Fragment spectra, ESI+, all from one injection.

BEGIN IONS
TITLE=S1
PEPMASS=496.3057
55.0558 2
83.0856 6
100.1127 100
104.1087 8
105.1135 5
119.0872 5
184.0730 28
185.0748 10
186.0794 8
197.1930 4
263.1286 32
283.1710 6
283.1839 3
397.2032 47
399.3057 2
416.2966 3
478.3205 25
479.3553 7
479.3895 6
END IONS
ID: By mass alone: 100.1127 C6H14N+, 83.0856 C6H11+. Elutes at 1.1 min.

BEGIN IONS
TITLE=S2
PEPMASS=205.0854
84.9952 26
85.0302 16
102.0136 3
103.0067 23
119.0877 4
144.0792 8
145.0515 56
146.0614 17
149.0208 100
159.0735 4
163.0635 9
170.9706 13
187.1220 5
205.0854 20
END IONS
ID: Composition C12H13O3+; not identified further. This scan alone may not settle the call. Some main peaks are unassigned, so the spectrum may be mixed. Elutes at 1.1 min.

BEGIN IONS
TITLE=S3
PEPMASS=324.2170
57.0730 4
104.9909 2
149.0239 57 C8H5O3+
181.0933 2
205.0856 22
223.1044 13
265.1203 8
266.1577 1
279.0896 2
279.1599 57 C16H23O4+
282.1764 2
306.2045 2
307.1647 1
307.2454 5
324.2155 100 C18H30NO4+ precursor
END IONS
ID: Best ion formula, uncertain: C18H30NO4+. This scan alone may not settle the call. Estimated probability 0.89. Elutes at 1.1 min.

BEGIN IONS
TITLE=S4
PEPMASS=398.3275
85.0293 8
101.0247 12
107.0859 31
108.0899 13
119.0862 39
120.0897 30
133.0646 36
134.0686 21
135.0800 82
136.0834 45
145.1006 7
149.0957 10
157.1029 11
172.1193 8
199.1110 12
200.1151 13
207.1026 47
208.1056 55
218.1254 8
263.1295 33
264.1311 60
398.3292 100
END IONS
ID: Best ion formula, uncertain: C23H44NO4+. Elutes at 1.1 min.

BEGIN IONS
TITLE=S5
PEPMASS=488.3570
89.0601 2
119.0871 7
121.0649 2 C8H9O+
133.0638 7
133.0865 3
135.0804 3 C9H11O+
165.0924 5
177.1125 2
209.1174 2 C12H17O3+
231.1050 4
233.1855 3
249.1136 6 C14H17O4+
277.1073 2
277.2199 8
281.1331 3
309.1650 2
337.1663 3
359.2059 17 C18H31O7+ from *c1ccc(OCCOCCOCCOCCOCCOCCO)cc1
415.2165 17
471.2762 5
471.3331 43 C26H47O7+
488.3615 100 C26H50NO7+ precursor
END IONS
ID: [M+NH4]+ of C26H46O7, probably CC(C)(C)CC(C)(C)c1ccc(OCCOCCOCCOCCOCCOCCO)cc1. Likely class: Benzene and substituted derivatives. Estimated probability 0.77. Elutes at 1.1 min.
Structure candidates for C26H46O7 [M+NH4]+, most likely first: 0.77 CC(C)(C)CC(C)(C)c1ccc(OCCOCCOCCOCCOCCOCCO)cc1 | 0.23 none of these

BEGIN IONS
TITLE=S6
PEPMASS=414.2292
88.1135 2
107.0866 3
119.0851 11 C9H11+
133.0654 8 C9H9O+
135.0811 11 C9H11O+
145.0997 3
157.1019 2
171.1172 3
199.1113 4
201.1271 4
207.1012 11 C12H15O3+
263.1279 22 C15H19O4+
397.2018 100 C24H29O5+
414.2314 2 C24H32NO5+ precursor
END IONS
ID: Likely formula C24H28O5 ([M+NH4]+, ion C24H32NO5+). Estimated probability 0.86. Elutes at 1.2 min.

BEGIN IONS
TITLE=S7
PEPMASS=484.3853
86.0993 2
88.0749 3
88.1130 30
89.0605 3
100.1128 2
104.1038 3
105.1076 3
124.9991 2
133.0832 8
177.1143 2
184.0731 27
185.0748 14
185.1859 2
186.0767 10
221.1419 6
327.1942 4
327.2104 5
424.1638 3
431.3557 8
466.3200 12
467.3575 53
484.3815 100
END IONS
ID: Precursor loses NH3 to 467.3575. By mass alone: 89.0605 C4H9O2+, 88.1130 C5H14N+. Elutes at 1.2 min.

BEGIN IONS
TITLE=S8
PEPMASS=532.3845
57.0711 1
89.0612 2
104.1076 5
121.0677 2
133.0845 4
135.0839 1
147.0820 1
165.0885 3
177.1106 2
184.0733 4 C9H12O4+•
191.1085 2
209.1156 2
233.1859 2
277.2149 5
321.2362 2
403.2349 8 C20H35O8+
435.3661 3
473.2097 17
515.3577 33 C28H51O8+
530.5883 2
530.6980 1
532.3839 100 C28H54NO8+ precursor
END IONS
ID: Tentatively CC(C)(C)CC(C)(C)c1ccc(OCCOCCOCCOCCOCCOCCOCCO)cc1 (C28H50O8, [M+NH4]+). This scan alone may not settle the call. Estimated probability 0.60. Elutes at 1.2 min.
Structure candidates for C28H50O8 [M+NH4]+, most likely first: 0.60 CC(C)(C)CC(C)(C)c1ccc(OCCOCCOCCOCCOCCOCCOCCO)cc1 | 0.06 CCCCCCCCc1ccc(OCCOCCOCCOCCOCCOCCOCCO)cc1 | 0.34 none of these

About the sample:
Sample origin: Rattus norvegicus
Study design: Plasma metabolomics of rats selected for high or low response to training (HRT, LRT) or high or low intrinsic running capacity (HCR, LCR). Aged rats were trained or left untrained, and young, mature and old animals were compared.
Run details: strain: high capacity runner (HCR); time: 14 week of age; treatment: untrained control; sex: Male; material: plasma; method: RP LC-QTOF
Title: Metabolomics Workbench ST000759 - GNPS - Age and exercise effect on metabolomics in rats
